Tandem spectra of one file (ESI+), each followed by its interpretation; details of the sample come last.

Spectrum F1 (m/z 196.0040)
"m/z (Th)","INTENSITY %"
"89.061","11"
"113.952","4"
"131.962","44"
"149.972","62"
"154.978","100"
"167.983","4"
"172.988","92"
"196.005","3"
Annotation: Likely inorganic or metal-containing ion. Estimated probability 0.80. Observed at 603 s.

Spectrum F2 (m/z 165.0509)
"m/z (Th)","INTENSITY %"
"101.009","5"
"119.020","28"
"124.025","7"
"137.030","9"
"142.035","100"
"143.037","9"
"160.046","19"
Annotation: Reads as magnesium adduct ion (MgC6H9N2O2+). Estimated probability 0.94. Observed at 615 s.

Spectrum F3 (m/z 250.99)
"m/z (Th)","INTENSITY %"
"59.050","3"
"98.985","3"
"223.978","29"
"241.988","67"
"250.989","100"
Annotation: Likely inorganic or metal-containing ion. Estimated probability 0.80. Observed at 611 s.

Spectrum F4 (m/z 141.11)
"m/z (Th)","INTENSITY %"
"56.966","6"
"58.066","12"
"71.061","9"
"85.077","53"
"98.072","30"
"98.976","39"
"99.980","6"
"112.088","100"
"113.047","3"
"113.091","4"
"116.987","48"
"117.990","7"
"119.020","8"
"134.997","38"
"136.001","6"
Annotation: Not annotated. Observed at 614 s.

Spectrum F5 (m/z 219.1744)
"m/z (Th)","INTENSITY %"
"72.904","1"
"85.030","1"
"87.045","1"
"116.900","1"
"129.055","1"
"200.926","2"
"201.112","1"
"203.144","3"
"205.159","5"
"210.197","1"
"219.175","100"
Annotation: No confident match or formula. Observed at 607 s.

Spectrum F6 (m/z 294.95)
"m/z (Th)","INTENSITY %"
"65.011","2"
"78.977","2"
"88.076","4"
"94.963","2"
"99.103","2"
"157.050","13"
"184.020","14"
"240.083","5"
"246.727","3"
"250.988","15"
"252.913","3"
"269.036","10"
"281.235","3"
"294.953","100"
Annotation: Small ions: 88.076 C4H10NO+. Observed at 602 s.

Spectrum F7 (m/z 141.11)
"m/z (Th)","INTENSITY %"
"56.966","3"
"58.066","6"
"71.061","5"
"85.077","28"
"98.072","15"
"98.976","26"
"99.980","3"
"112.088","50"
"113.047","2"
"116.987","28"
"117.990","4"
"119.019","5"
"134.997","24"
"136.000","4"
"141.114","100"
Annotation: Unknown. Observed at 603 s.

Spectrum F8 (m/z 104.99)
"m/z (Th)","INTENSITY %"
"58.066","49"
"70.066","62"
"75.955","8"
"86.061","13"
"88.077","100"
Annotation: No annotation. Observed at 610 s.

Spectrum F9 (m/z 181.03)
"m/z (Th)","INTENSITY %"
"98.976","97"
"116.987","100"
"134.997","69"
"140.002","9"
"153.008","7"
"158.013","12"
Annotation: Reads as calcium adduct ion (CaC9H10Na+). Estimated probability 0.95. Observed at 611 s.

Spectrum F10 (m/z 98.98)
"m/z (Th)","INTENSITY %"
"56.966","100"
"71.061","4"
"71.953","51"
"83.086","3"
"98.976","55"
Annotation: Likely inorganic or metal-containing ion. Estimated probability 0.80. Observed at 612 s.

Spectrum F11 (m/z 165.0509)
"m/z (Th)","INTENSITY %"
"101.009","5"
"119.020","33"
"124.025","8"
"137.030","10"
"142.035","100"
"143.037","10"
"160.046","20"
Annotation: Reads as magnesium adduct ion (MgC6H9N2O2+). Estimated probability 0.94. Observed at 604 s.

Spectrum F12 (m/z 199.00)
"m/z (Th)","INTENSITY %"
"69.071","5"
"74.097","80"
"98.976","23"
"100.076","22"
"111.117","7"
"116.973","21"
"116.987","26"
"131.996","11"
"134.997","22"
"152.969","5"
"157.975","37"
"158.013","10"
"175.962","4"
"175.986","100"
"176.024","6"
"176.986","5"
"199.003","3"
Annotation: Likely metal adduct ion. Estimated probability 0.70. Observed at 609 s.

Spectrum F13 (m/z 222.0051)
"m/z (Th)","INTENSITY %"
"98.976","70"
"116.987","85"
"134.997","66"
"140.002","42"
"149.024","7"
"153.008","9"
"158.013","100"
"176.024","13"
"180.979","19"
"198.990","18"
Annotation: Reads as calcium adduct ion (CaC6H9NO4Na+). Estimated probability 0.94. Observed at 607 s.

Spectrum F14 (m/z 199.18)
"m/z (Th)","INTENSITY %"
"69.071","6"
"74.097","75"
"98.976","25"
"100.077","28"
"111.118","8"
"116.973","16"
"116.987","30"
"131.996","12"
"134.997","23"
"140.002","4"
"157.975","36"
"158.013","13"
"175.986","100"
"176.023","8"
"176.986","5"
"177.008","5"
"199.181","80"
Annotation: Small ions: 111.118 C8H15+, 100.077 C5H10NO+. Observed at 615 s.

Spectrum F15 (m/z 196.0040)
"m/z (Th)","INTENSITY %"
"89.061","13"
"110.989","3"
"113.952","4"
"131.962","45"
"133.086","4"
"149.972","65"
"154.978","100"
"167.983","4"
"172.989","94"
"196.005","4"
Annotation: Likely inorganic or metal-containing ion. Estimated probability 0.80. Observed at 613 s.

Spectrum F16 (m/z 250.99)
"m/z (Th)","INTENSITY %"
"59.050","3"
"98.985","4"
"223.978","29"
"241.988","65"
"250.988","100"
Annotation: Likely inorganic or metal-containing ion. Estimated probability 0.80. Observed at 600 s.

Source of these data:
Mass spectrometer: Q Exactive
Preparation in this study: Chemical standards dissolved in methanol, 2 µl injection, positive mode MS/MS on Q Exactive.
Sample metadata: method: positive mode MS/MS, Q Exactive, 2 µl injection; run type: standard; extract: methanol; material: chemical standards of root exudate compounds
Study: Library of exudate compounds
Repository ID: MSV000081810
